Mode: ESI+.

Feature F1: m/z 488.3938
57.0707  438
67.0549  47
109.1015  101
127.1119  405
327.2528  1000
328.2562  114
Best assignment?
Ion formula probably C27H54NO6+. Observed at 297 s.
Peaks: 327.2528 C19H35O4+ | 127.1119 C8H15O+ | 109.1015 C8H13+ | 67.0549 C5H7+ | 57.0707 C4H9+

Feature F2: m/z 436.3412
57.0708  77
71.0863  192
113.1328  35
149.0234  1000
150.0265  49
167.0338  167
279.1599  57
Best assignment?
C26H46NO4+; most likely C26H42O4 as [M+NH4]+. No structure assigned. Class: Benzene and substituted derivatives. (p = 0.93). Observed at 297 s.
Peaks: 279.1599 C16H23O4+ | 167.0338 C8H7O4+ | 149.0234 C8H5O3+ | 71.0863 C5H11+ | 57.0708 C4H9+
Chance of each structure for C26H42O4 [M+NH4]+: Dinonyl phthalate, CCCCCCCCCOC(=O)c1ccccc1C(=O)OCCCCCCCCC 11% | Octyl decyl phthalate, CCCCCCCCCCOC(=O)c1ccccc1C(=O)OCCCCCCCC 5% | 1-O-heptyl 2-O-undecyl benzene-1,2-dicarboxylate, CCCCCCCCCCCOC(=O)c1ccccc1C(=O)OCCCCCCC 4% | bis(2-ethylheptyl) benzene-1,2-dicarboxylate, CCCCCC(CC)COC(=O)c1ccccc1C(=O)OCC(CC)CCCCC 3% | something else 77%

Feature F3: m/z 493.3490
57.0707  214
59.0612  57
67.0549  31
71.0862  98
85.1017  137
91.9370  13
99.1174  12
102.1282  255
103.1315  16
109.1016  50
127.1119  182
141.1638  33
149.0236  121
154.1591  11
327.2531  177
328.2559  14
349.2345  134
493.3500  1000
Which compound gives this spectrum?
Composition C27H50NaO6+; not identified further. Class: Glycerolipids. (p = 0.99). Observed at 299 s.
Peaks: 493.3500 C27H50NaO6+ precursor | 349.2345 C19H34NaO4+ | 149.0236 C8H5O3+ | 141.1638 C10H21+ | 127.1119 C8H15O+ | 109.1016 C8H13+ | 99.1174 C7H15+ | 85.1017 C6H13+ | 71.0862 C5H11+ | 67.0549 C5H7+ | 57.0707 C4H9+

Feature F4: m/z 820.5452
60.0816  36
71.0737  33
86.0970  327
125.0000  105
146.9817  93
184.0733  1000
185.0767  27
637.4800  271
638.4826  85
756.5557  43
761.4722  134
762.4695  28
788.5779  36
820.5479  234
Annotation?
Ion formula probably C44H80NNaO9P+. This ion alone may not settle the call. (p = 0.58). Observed at 308 s.
Peaks: 820.5479 C44H80NNaO9P+ precursor | 761.4722 C41H71NaO9P+ (loss of C3H9N) | 146.9817 C2H5NaO4P+ | 86.0970 C5H12N+

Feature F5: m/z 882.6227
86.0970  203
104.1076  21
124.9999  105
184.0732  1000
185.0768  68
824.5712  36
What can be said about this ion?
Ion formula probably C49H89NO10P+. Observed at 310 s.
Peaks: 124.9999 C2H6O4P+ | 86.0970 C5H12N+

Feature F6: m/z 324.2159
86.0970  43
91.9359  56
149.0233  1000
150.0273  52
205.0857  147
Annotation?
Tentatively 2-O-(3-methylbutyl) 1-O-pentyl benzene-1,2-dicarboxylate, CCCCCOC(=O)c1ccccc1C(=O)OCCC(C)C or a related isomer (C18H26O4, [M+NH4]+). Class: Benzene and substituted derivatives. (p = 0.51). Observed at 314 s.
Peaks: 149.0233 C8H5O3+

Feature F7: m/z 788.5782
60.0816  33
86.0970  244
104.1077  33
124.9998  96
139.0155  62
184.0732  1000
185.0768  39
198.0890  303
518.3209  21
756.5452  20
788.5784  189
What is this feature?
Ion formula probably C43H83NO9P+. Observed at 314 s.
Peaks: 788.5784 C43H83NO9P+ precursor | 198.0890 C6H17NO4P+ | 139.0155 C3H8O4P+ | 124.9998 C2H6O4P+ | 86.0970 C5H12N+

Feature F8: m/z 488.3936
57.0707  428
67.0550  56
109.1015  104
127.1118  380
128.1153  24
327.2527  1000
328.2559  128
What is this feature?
Ion formula probably C27H54NO6+. Observed at 316 s.
Peaks: 327.2527 C19H35O4+ | 127.1118 C8H15O+ | 109.1015 C8H13+ | 67.0550 C5H7+ | 57.0707 C4H9+

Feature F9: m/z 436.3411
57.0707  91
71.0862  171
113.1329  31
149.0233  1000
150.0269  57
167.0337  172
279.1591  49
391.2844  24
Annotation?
C26H46NO4+; most likely C26H42O4 as [M+NH4]+. No structure assigned. Class: Benzene and substituted derivatives. (p = 0.93). Observed at 316 s.
Peaks: 279.1591 C16H23O4+ | 167.0337 C8H7O4+ | 149.0233 C8H5O3+ | 71.0862 C5H11+ | 57.0707 C4H9+
Chance of each structure for C26H42O4 [M+NH4]+: Dinonyl phthalate, CCCCCCCCCOC(=O)c1ccccc1C(=O)OCCCCCCCCC 11% | Octyl decyl phthalate, CCCCCCCCCCOC(=O)c1ccccc1C(=O)OCCCCCCCC 5% | 1-O-heptyl 2-O-undecyl benzene-1,2-dicarboxylate, CCCCCCCCCCCOC(=O)c1ccccc1C(=O)OCCCCCCC 4% | bis(2-ethylheptyl) benzene-1,2-dicarboxylate, CCCCCC(CC)COC(=O)c1ccccc1C(=O)OCC(CC)CCCCC 3% | something else 77%

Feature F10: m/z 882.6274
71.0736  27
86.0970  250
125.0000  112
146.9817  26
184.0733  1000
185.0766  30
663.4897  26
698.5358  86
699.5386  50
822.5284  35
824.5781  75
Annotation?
Ion formula probably C51H90NNaO7P+. This ion alone may not settle the call. (p = 0.53). Observed at 320 s.
Peaks: 86.0970 C5H12N+

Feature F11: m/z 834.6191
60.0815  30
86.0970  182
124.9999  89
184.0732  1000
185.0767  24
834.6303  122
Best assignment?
Ion formula probably C45H89NO10P+. Class: Glycerophospholipids. A better scan would help confirm this. (p = 0.83). Observed at 321 s.
Peaks: 834.6303 C45H89NO10P+ precursor | 124.9999 C2H6O4P+ | 86.0970 C5H12N+

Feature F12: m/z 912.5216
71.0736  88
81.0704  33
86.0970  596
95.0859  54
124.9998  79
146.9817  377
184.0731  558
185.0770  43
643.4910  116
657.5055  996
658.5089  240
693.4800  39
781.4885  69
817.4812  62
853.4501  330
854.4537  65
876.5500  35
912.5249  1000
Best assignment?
Precursor loses C3H9N to 853.4501. Low-mass fragments fit 95.0859 C7H11+, 86.0970 C5H12N+. No confident formula. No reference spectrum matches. Observed at 325 s.

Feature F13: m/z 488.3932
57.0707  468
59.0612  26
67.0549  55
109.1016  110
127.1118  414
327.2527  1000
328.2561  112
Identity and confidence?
Ion formula probably C27H54NO6+. Observed at 326 s.
Peaks: 327.2527 C19H35O4+ | 127.1118 C8H15O+ | 109.1016 C8H13+ | 67.0549 C5H7+ | 57.0707 C4H9+

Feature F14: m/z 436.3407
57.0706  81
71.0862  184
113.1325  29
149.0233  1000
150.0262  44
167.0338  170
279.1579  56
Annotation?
C26H46NO4+; most likely C26H42O4 as [M+NH4]+. No structure assigned. Class: Benzene and substituted derivatives. (p = 0.93). Observed at 326 s.
Peaks: 279.1579 C16H23O4+ | 167.0338 C8H7O4+ | 149.0233 C8H5O3+ | 71.0862 C5H11+ | 57.0706 C4H9+
Chance of each structure for C26H42O4 [M+NH4]+: Dinonyl phthalate, CCCCCCCCCOC(=O)c1ccccc1C(=O)OCCCCCCCCC 11% | Octyl decyl phthalate, CCCCCCCCCCOC(=O)c1ccccc1C(=O)OCCCCCCCC 5% | 1-O-heptyl 2-O-undecyl benzene-1,2-dicarboxylate, CCCCCCCCCCCOC(=O)c1ccccc1C(=O)OCCCCCCC 4% | bis(2-ethylheptyl) benzene-1,2-dicarboxylate, CCCCCC(CC)COC(=O)c1ccccc1C(=O)OCC(CC)CCCCC 3% | something else 77%

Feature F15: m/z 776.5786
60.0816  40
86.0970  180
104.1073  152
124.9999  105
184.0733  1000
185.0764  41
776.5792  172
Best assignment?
C42H83NO9P+; most likely C42H82NO9P as [M+H]+. No structure assigned. Class: Glycerophospholipids. (p = 0.85). Observed at 331 s.
Peaks: 776.5792 C42H83NO9P+ precursor | 124.9999 C2H6O4P+ | 104.1073 C5H14NO+ | 86.0970 C5H12N+

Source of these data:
Sample origin: Homo sapiens
Study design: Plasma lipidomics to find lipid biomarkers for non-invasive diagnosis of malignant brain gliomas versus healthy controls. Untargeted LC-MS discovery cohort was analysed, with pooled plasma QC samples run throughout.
Extract: chloroform/methanol (2:1)
Material: plasma
Title: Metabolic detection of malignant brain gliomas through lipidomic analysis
Tags: Malignant brain gliomas, Lipidomics
